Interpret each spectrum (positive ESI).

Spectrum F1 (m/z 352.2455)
74.0970|7 <C4H12N+>
80.9484|8
90.9771|6
91.8887|4
93.0703|6 <C7H9+>
99.0445|5 <C5H7O2+>
101.0598|4 <C5H9O2+>
105.0701|3 <C8H9+>
107.0859|3 <C8H11+>
109.0650|3 <C7H9O+>
109.1015|3 <C8H13+>
111.0808|4 <C7H11O+>
114.9511|3
119.0857|4 <C9H11+>
123.0806|4 <C8H11O+>
125.0962|4 <C8H13O+>
127.0753|5 <C7H11O2+>
133.1013|4 <C10H13+>
147.1168|4 <C11H15+>
149.0957|3 <C10H13O+>
151.1117|5 <C10H15O+>
153.0907|9 <C9H13O2+>
154.1229|3 <C9H16NO+>
176.7874|3
193.1214|5
204.1864|3
211.1328|10 <C12H19O3+>
352.2454|100 <C18H35NNaO4+ precursor>
Best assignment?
Best ion formula, uncertain: C18H35NNaO4+. This ion alone may not settle the call. Eluted at 213 s.

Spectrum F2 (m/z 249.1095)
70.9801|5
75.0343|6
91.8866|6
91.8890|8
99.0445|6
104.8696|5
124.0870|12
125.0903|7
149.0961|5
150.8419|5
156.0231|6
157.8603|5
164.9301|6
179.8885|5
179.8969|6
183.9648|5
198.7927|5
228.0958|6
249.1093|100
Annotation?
Best ion formula, uncertain: C12H18NaO4+. This scan alone may not settle the call. Eluted at 213 s.

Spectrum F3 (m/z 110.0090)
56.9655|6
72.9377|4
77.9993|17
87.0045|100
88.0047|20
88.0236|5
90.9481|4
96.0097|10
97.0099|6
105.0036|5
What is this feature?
Reads as magnesium adduct ion (MgC3H4NO2+). Eluted at 214 s.

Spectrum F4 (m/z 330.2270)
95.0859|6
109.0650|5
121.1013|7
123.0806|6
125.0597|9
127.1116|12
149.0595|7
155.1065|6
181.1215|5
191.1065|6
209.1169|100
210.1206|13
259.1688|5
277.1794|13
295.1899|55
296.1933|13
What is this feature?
Likely formula C17H28O5 ([M+NH4]+, ion C17H32NO5+). Some main peaks are unassigned, so the spectrum may be mixed. Eluted at 215 s.

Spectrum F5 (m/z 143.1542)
58.0659|5 <C3H8N+>
62.9297|5
70.0133|8
72.0814|26 <C4H10N+>
79.0184|20
84.9602|84
85.0765|10 <C4H9N2+>
88.0236|4
97.0080|7
98.0968|6 <C6H12N+>
100.1124|78 <C6H14N+>
101.1158|4
102.0134|8
102.9705|10
103.9558|9
114.1153|100
115.1186|6
120.0237|34
121.9663|29
122.0194|20
143.1542|13 <C8H19N2+ precursor>
Which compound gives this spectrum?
Likely formula C8H18N2 ([M+H]+, ion C8H19N2+). Eluted at 215 s.

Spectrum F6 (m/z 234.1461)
51.9414|2
67.0549|3 <C5H7+>
71.0498|4 <C4H7O+>
76.0376|3
76.8839|3
81.0703|7 <C6H9+>
89.0921|3
93.0703|6 <C7H9+>
95.0859|6 <C7H11+>
105.0701|3 <C8H9+>
107.0857|11 <C8H11+>
109.0649|3 <C7H9O+>
109.1015|4 <C8H13+>
111.0442|4 <C6H7O2+>
111.0807|7 <C7H11O+>
121.1013|7 <C9H13+>
125.0960|5 <C8H13O+>
131.0858|3 <C10H11+>
131.9256|3
135.1167|6 <C10H15+>
145.1012|7 <C11H13+>
147.1167|9 <C11H15+>
189.1638|4
193.9302|6
211.9404|3
216.8696|3
217.1581|3
234.1462|100 <C12H21NNaO2+ precursor>
Which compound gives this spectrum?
Likely formula C12H21NO2 ([M+Na]+, ion C12H21NNaO2+). This ion alone may not settle the call. Eluted at 216 s.

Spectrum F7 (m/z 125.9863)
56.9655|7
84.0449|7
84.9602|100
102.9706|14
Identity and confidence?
Reads as calcium adduct ion (CaC3H4NO2+). Eluted at 217 s.

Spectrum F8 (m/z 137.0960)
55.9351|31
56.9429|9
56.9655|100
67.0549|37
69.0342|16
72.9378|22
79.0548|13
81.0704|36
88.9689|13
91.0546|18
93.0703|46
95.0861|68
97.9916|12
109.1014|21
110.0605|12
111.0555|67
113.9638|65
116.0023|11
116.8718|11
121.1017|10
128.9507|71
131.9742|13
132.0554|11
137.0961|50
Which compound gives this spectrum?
Likely formula C9H12O ([M+H]+, ion C9H13O+). Eluted at 217 s.

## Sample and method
Organism: Homo sapiens
Mass spectrometer: Q Exactive
Study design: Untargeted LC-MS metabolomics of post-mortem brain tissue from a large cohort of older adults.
Material: brain tissue
Study: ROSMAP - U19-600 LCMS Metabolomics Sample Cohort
